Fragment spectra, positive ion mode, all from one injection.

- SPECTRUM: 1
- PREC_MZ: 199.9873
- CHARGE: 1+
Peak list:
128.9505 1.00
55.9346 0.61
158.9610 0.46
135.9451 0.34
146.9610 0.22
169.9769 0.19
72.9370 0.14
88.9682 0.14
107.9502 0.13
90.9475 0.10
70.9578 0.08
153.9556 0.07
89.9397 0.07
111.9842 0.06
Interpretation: Reads as inorganic or metal-containing ion. (p = 0.80). Retention 6.0 min.

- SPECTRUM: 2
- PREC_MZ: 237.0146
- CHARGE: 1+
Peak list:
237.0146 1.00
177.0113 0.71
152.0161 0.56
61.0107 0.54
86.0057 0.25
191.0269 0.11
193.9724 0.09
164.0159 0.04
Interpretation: [M+H]+ of C10H8N2OS2; best candidate, uncertain: 2-(4,5-dihydro-1,3-thiazol-2-yl)-1,3-benzothiazol-6-ol, Oc1ccc2nc(C3=NCCS3)sc2c1. Class: Benzothiazoles. (p = 0.51). Retention 6.0 min.
Chance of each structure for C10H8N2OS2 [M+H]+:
- 2-(4,5-dihydro-1,3-thiazol-2-yl)-1,3-benzothiazol-6-ol, Oc1ccc2nc(C3=NCCS3)sc2c1: 51%
- 2-(4,5-dihydro-1,3-thiazol-2-yl)-1,2-benzothiazol-3-one, O=c1c2ccccc2sn1C1=NCCS1: 4%
- 2-(4,5-dihydro-1,3-thiazol-2-yl)-1,3-benzothiazol-4-ol, Oc1cccc2sc(C3=NCCS3)nc12: 4%
- not listed: 41%
Annotated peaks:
- 237.0146 C10H9N2OS2+ precursor
- 191.0269 C9H7N2OS+ (CH2S lost)
- 177.0113 C8H5N2OS+ (C2H4S lost)
- 164.0159 C8H6NOS+ (C2H3NS lost)
- 152.0161 C7H6NOS+ (C3H3NS lost)
- 86.0057 C3H4NS+ (C7H5NOS lost)
- 61.0107 C2H5S+ (C8H4N2OS lost)

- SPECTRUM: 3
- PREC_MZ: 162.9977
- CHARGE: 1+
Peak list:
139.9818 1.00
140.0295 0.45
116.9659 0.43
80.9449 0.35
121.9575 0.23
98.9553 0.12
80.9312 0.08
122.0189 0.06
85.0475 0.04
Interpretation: Reads as inorganic or metal-containing ion. A better scan would help confirm this. (p = 0.78). Retention 6.0 min.

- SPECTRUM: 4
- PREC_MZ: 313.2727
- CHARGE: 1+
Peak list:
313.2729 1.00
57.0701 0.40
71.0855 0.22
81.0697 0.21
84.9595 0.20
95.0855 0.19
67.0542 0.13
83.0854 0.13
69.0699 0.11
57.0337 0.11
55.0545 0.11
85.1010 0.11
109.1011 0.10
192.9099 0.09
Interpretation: Tentatively the lipid MG 16:0 (C19H38O4, [M+H-H2O]+). (p = 0.55). Retention 6.1 min.
Annotated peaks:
- 313.2729 C19H37O3+ precursor
- 109.1011 C8H13+
- 95.0855 C7H11+
- 85.1010 C6H13+
- 83.0854 C6H11+
- 81.0697 C6H9+
- 71.0855 C5H11+
- 69.0699 C5H9+
- 67.0542 C5H7+
- 57.0701 C4H9+
- 57.0337 C3H5O+
- 55.0545 C4H7+

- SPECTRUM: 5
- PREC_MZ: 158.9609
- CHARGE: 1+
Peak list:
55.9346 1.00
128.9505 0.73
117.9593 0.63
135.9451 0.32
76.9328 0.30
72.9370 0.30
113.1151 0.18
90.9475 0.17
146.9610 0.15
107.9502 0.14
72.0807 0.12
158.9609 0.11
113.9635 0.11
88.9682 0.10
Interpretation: Reads as inorganic or metal-containing ion. (p = 0.80). Retention 6.1 min.

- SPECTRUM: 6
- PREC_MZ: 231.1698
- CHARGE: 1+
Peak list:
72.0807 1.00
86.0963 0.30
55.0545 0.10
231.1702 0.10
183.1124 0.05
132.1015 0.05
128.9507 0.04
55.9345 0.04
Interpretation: [M+H]+ of C11H22N2O3; a weak lead is ValylIsoleucine, CCC(C)C(NC(=O)C(N)C(C)C)C(=O)O or something close to it. Class: Carboxylic acids and derivatives. (p = 0.54). Retention 6.1 min.
Annotated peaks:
- 231.1702 C11H23N2O3+ precursor
- 183.1124 C9H15N2O2+ (C2H8O lost)
- 132.1015 C6H14NO2+ (C5H9NO lost)
- 86.0963 C5H12N+ (C6H11NO3 lost)
- 72.0807 C4H10N+ (C7H13NO3 lost)
- 55.0545 C4H7+ (C7H16N2O3 lost)

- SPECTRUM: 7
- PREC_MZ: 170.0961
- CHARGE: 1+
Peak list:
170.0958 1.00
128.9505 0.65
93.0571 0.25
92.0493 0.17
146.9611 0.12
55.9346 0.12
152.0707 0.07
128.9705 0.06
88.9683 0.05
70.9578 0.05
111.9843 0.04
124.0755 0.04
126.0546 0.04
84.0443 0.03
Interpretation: The ion is C12H12N+. Retention 6.1 min.

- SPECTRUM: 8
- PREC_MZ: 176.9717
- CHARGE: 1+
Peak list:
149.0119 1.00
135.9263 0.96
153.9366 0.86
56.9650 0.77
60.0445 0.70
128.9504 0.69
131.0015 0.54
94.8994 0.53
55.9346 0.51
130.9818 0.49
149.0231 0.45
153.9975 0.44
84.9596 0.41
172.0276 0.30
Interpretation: Reads as inorganic or metal-containing ion. A better scan would help confirm this. (p = 0.78). Retention 6.1 min.

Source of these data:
Organism or sample type: Mus musculus
MS platform: Q Exactive
Preparation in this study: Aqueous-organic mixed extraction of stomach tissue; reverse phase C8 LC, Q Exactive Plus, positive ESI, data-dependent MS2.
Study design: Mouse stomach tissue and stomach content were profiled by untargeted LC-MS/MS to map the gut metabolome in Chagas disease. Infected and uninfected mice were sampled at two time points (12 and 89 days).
Stomach position: right
Health: uninfected
Method: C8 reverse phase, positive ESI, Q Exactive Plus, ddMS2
Material: stomach tissue
Time: 89 days
Study: Mice GIMap Stomach Positive
Accession: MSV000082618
